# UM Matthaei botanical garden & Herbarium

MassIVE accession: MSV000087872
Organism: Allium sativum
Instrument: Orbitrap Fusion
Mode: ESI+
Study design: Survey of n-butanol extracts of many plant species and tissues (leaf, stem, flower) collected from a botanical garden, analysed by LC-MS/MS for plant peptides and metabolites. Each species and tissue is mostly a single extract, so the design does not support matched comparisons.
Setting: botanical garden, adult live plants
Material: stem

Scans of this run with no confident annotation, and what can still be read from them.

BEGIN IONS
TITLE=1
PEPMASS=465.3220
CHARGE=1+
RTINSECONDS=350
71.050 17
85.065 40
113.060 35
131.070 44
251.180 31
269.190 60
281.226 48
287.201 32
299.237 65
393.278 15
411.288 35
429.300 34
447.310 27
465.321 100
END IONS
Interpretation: Ion C27H45O6+, likely [M+H]+ of C27H44O6; structure open. (p = 0.80).
Fragment ions: 465.321: C27H45O6+ precursor; 447.310: C27H43O5+; 429.300: C27H41O4+; 411.288: C27H39O3+; 393.278: C27H37O2+; 299.237: C21H31O+; 287.201: C19H27O2+; 251.180: C19H23+; 131.070: C6H11O3+; 113.060: C6H9O2+; 85.065: C5H9O+; 71.050: C4H7O+

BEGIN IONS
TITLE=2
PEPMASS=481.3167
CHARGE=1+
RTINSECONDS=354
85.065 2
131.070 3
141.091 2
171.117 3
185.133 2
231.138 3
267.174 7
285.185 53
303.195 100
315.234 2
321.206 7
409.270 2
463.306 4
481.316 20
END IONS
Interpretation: Ion C27H45O7+, likely [M+H]+ of C27H44O7; structure open. Likely class: Steroids and steroid derivatives. (p = 0.88).
Fragment ions: 481.316: C27H45O7+ precursor; 463.306: C27H43O6+; 321.206: C19H29O4+; 303.195: C19H27O3+

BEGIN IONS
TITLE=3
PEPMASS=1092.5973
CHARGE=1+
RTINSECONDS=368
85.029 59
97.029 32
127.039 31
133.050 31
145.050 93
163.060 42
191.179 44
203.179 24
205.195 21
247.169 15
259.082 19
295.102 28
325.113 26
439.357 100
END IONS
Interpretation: [M+NH4]+ of C53H86O22; a weak lead is CC1(C)CCC2(C(=O)OC3OC(CO)C(O)C(O)C3O)CCC3(C)C(=CCC4C5(C)CCC(OC6OC(CO)C(O)C(OC7OC(CO)C(O)C(O)C7OC7OCC(O)C(O)C7O)C6O)C(C)(C)C5CCC43C)C2C1 or something close to it. (p = 0.53).
Fragment ions: 439.357: C30H47O2+; 325.113: C12H21O10+; 295.102: C11H19O9+; 259.082: C11H15O7+; 247.169: C16H23O2+; 205.195: C15H25+; 203.179: C15H23+; 191.179: C14H23+; 163.060: C6H11O5+; 145.050: C6H9O4+; 133.050: C5H9O4+; 127.039: C6H7O3+; 97.029: C5H5O2+; 85.029: C4H5O2+

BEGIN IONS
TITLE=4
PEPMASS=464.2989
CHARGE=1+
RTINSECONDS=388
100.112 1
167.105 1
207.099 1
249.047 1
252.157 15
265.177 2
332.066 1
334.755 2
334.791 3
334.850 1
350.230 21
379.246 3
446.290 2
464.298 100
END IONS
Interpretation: Ion formula probably C24H43NNaO6+. (p = 0.53).
Fragment ions: 464.298: C24H43NNaO6+ precursor; 446.290: C24H41NNaO5+; 379.246: C20H36NaO5+; 350.230: C18H33NNaO4+; 265.177: C14H26NaO3+; 252.157: C12H23NNaO3+; 207.099: C10H16NaO3+; 167.105: C8H16NaO2+; 100.112: C6H14N+

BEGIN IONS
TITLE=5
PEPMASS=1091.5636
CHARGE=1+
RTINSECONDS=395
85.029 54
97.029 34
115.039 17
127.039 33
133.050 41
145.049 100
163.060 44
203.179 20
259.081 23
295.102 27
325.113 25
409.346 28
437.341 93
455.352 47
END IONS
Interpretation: [M+H]+ of C53H86O23; a weak lead is CC1(C)CCC2(C(=O)OC3OC(COC4OC(CO)C(O)C(O)C4O)C(O)C(O)C3O)CCC3(C)C(=CCC4C5(C)CCC(OC6OC(CO)C(O)C(OC7OCC(O)C(O)C7O)C6O)C(C)(CO)C5CCC43C)C2C1 or something close to it. Likely class: Prenol lipids. (p = 0.53).
Fragment ions: 455.352: C30H47O3+; 437.341: C30H45O2+; 409.346: C29H45O+; 325.113: C12H21O10+; 295.102: C11H19O9+; 259.081: C11H15O7+; 203.179: C15H23+; 163.060: C6H11O5+; 145.049: C6H9O4+; 133.050: C5H9O4+; 127.039: C6H7O3+; 115.039: C5H7O3+; 97.029: C5H5O2+; 85.029: C4H5O2+

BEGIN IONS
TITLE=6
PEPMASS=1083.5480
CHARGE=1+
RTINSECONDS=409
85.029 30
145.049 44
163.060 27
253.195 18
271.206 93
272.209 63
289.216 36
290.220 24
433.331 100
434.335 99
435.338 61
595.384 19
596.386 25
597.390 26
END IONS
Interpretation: [M+H-H2O]+ of C51H86O25; a weak lead is CC(CCC1(O)OC2CC3C4CCC5CC(OC6OC(CO)C(OC7OC(CO)C(O)C(O)C7OC7OC(CO)C(O)C(O)C7O)C(O)C6O)C(O)CC5(C)C4CCC3(C)C2C1C)COC1OC(CO)C(O)C(O)C1O or something close to it. The selected precursor is its M+2 isotope peak. (p = 0.51)

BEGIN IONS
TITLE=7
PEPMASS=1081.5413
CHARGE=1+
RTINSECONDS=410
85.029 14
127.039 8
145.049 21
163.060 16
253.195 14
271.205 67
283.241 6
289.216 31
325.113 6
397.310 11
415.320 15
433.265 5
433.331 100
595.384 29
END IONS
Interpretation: [M+H-H2O]+ of C51H86O25; a weak lead is CC(CCC1(O)OC2CC3C4CCC5CC(OC6OC(CO)C(OC7OC(CO)C(O)C(O)C7OC7OC(CO)C(O)C(O)C7O)C(O)C6O)C(O)CC5(C)C4CCC3(C)C2C1C)COC1OC(CO)C(O)C(O)C1O or something close to it. Likely class: Steroids and steroid derivatives. (p = 0.52).
Fragment ions: 595.384: C33H55O9+; 433.331: C27H45O4+; 415.320: C27H43O3+; 397.310: C27H41O2+; 325.113: C12H21O10+; 289.216: C19H29O2+; 283.241: C21H31+; 271.205: C19H27O+; 253.195: C19H25+; 163.060: C6H11O5+; 145.049: C6H9O4+; 127.039: C6H7O3+; 85.029: C4H5O2+

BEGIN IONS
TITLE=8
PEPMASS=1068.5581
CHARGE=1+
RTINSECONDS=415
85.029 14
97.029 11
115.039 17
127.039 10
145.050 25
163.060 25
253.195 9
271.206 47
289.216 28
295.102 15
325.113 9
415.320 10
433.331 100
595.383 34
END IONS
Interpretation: [M+NH4]+ of C50H82O23; a weak lead is CC1CCC2(OC1)OC1CC3C4CCC5CC(OC6OC(CO)C(OC7OC(CO)C(OC8OCC(O)C(O)C8O)C(O)C7OC7OC(CO)C(O)C(O)C7O)C(O)C6O)C(O)CC5(C)C4CCC3(C)C1C2C or something close to it. Likely class: Steroids and steroid derivatives. (p = 0.52).
Fragment ions: 595.383: C33H55O9+; 433.331: C27H45O4+; 415.320: C27H43O3+; 325.113: C12H21O10+; 295.102: C11H19O9+; 289.216: C19H29O2+; 271.206: C19H27O+; 253.195: C19H25+; 163.060: C6H11O5+; 145.050: C6H9O4+; 127.039: C6H7O3+; 115.039: C5H7O3+; 97.029: C5H5O2+; 85.029: C4H5O2+

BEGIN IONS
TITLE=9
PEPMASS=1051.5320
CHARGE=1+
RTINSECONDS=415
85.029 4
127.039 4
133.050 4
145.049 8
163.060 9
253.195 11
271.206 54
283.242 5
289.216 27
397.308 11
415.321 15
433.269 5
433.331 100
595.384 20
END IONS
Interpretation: [M+H]+ of C50H82O23; a weak lead is Gitonin, CC1CCC2(OC1)OC1CC3C4CCC5CC(OC6OC(CO)C(OC7OC(CO)C(O)C(OC8OCC(O)C(O)C8O)C7OC7OC(CO)C(O)C(O)C7O)C(O)C6O)C(O)CC5(C)C4CCC3(C)C1C2C or something close to it. (p = 0.52).
Fragment ions: 595.384: C33H55O9+; 433.331: C27H45O4+; 415.321: C27H43O3+; 289.216: C19H29O2+; 283.242: C21H31+; 271.206: C19H27O+; 253.195: C19H25+; 163.060: C6H11O5+; 145.049: C6H9O4+; 127.039: C6H7O3+; 85.029: C4H5O2+
Structure candidates for C50H82O23 [M+H]+, most likely first: Gitonin, CC1CCC2(OC1)OC1CC3C4CCC5CC(OC6OC(CO)C(OC7OC(CO)C(O)C(OC8OCC(O)C(O)C8O)C7OC7OC(CO)C(O)C(O)C7O)C(O)C6O)C(O)CC5(C)C4CCC3(C)C1C2C, p=14%; something else, p=86%

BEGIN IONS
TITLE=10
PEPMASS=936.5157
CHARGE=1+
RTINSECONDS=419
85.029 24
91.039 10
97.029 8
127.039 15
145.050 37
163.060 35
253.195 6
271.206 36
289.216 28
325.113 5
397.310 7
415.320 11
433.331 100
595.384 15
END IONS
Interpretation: [M+NH4]+ of C45H74O19; a weak lead is CC1CCC2(OC1)OC1CC3C4CCC5CC(OC6OC(CO)C(OC7OC(CO)C(O)C(O)C7OC7OC(CO)C(O)C(O)C7O)C(O)C6O)C(O)CC5(C)C4CCC3(C)C1C2C or something close to it. Likely class: Steroids and steroid derivatives. (p = 0.52).
Fragment ions: 595.384: C33H55O9+; 433.331: C27H45O4+; 415.320: C27H43O3+; 397.310: C27H41O2+; 325.113: C12H21O10+; 289.216: C19H29O2+; 271.206: C19H27O+; 253.195: C19H25+; 163.060: C6H11O5+; 145.050: C6H9O4+; 127.039: C6H7O3+; 97.029: C5H5O2+; 91.039: C3H7O3+; 85.029: C4H5O2+

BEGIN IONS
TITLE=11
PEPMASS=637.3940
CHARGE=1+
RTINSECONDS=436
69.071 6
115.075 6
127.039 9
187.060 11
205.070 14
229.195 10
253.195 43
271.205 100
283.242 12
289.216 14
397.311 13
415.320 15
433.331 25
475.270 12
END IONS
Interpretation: Ion C35H57O10+, likely [M+H]+ of C35H56O10; structure open. Likely class: Steroids and steroid derivatives. (p = 0.86).
Fragment ions: 475.270: C27H39O7+; 433.331: C27H45O4+; 415.320: C27H43O3+; 397.311: C27H41O2+; 289.216: C19H29O2+; 283.242: C21H31+; 271.205: C19H27O+; 253.195: C19H25+; 229.195: C17H25+; 205.070: C8H13O6+; 187.060: C8H11O5+; 127.039: C6H7O3+; 115.075: C6H11O2+; 69.071: C5H9+
